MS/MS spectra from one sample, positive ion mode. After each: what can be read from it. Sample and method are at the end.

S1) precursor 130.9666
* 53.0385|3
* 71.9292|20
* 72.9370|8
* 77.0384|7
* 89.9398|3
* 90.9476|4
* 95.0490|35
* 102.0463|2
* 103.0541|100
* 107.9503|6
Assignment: Likely inorganic or metal-containing ion. This scan alone may not settle the call. Retention 3.9 min.

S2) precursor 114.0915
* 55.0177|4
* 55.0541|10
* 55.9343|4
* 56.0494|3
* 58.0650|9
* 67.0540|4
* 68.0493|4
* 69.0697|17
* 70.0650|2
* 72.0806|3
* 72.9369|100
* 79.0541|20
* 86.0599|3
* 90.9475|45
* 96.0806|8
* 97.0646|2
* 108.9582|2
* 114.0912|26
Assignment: The ion is C6H12NO+. Some main peaks are unassigned, so the spectrum may be mixed. Retention 3.9 min.

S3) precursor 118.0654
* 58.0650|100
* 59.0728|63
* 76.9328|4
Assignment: The ion is C8H8N+. Retention 3.9 min.

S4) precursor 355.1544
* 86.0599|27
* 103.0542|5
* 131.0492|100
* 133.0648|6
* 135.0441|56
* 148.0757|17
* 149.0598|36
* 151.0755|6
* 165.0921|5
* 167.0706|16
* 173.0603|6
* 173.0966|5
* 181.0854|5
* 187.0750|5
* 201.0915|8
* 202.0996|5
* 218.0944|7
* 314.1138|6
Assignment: Likely formula C21H22O5 ([M+H]+, ion C21H23O5+). Retention 3.9 min.
Assigned peaks: 103.0542 C8H7+ | 131.0492 C9H7O+ | 133.0648 C9H9O+ | 135.0441 C8H7O2+ | 149.0598 C9H9O2+ | 151.0755 C9H11O2+ | 167.0706 C9H11O3+ | 173.0603 C11H9O2+ | 173.0966 C12H13O+ | 181.0854 C10H13O3+ | 187.0750 C12H11O2+ | 201.0915 C13H13O2+

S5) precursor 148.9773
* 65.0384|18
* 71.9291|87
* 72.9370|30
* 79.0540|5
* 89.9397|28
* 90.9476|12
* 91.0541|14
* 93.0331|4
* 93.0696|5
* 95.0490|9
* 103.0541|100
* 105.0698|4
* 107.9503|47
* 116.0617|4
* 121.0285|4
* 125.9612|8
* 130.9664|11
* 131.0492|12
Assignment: Likely inorganic or metal-containing ion. Retention 3.9 min.

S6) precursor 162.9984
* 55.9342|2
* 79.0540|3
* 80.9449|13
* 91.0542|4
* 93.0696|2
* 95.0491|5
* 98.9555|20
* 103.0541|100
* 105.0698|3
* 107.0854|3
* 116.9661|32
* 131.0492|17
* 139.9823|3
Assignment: Likely inorganic or metal-containing ion. This scan alone may not settle the call. Retention 4.0 min.

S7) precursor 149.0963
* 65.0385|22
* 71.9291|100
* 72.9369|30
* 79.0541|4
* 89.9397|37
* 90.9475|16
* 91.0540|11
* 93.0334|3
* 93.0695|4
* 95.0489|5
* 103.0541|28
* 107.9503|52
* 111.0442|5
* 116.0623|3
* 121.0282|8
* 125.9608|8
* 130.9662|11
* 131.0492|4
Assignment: The ion is C10H13O+. Some main peaks are unassigned, so the spectrum may be mixed. Retention 4.0 min.

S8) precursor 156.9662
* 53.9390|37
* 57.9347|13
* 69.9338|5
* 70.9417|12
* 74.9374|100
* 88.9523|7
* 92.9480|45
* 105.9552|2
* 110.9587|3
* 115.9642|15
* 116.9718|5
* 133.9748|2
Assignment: Likely inorganic or metal-containing ion. Retention 4.0 min.

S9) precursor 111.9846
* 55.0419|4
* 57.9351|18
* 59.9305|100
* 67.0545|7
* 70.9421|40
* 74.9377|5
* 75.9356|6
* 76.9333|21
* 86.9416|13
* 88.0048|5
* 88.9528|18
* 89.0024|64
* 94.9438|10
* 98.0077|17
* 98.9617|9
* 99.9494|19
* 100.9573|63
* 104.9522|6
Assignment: Likely inorganic or metal-containing ion. Retention 4.1 min.

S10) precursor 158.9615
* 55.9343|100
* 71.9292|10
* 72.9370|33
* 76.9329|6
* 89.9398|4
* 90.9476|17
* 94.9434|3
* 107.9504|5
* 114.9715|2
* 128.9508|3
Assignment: Likely inorganic or metal-containing ion. Retention 4.1 min.

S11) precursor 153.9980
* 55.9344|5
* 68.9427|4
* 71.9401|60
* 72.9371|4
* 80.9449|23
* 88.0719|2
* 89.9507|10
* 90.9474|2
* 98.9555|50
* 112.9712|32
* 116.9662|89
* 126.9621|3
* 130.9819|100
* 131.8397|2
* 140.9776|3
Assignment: Likely inorganic or metal-containing ion. Retention 4.2 min.

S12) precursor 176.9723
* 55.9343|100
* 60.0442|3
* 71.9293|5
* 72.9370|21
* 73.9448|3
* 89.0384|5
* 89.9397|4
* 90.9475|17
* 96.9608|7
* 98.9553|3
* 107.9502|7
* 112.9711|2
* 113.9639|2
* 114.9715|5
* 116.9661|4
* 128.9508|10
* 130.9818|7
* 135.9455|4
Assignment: Likely inorganic or metal-containing ion. Retention 4.2 min.

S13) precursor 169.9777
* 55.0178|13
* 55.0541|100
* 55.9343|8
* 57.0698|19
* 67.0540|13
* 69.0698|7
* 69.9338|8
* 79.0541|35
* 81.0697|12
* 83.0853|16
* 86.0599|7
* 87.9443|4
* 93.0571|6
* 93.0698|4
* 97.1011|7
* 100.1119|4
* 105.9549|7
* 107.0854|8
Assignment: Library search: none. Formula: undetermined. Retention 4.2 min.

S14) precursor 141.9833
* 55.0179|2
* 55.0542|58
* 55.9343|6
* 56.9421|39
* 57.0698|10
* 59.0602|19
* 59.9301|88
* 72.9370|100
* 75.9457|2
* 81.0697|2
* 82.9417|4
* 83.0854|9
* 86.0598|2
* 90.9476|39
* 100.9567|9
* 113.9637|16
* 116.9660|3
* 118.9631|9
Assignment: Likely inorganic or metal-containing ion. Retention 4.2 min.

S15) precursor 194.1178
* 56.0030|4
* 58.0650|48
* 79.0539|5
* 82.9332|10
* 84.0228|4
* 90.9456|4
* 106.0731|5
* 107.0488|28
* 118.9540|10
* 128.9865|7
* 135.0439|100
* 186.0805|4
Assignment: [M]+ of C11H16NO2; a weak lead is (4-carboxyphenyl)methyl-trimethylazanium, C[N+](C)(C)Cc1ccc(C(=O)O)cc1 or something close to it. Retention 4.2 min.
Structure candidates for C11H16NO2 [M]+, most likely first: (4-carboxyphenyl)methyl-trimethylazanium, C[N+](C)(C)Cc1ccc(C(=O)O)cc1 0.34 | (3-carboxyphenyl)methyl-trimethylazanium, C[N+](C)(C)Cc1cccc(C(=O)O)c1 0.06 | none of these 0.60
Assigned peaks: 58.0650 C3H8N+ | 79.0539 C6H7+ | 107.0488 C7H7O+ | 135.0439 C8H7O2+

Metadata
Species: Piper
Instrument: Orbitrap ID-X
Preparation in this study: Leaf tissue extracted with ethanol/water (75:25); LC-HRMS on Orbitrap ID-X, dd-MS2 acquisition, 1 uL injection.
Material: leaf
Method: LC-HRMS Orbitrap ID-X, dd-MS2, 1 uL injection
Extract: ethanol/water 75:25
Dataset: Piper Plants LC-HRMS Screening
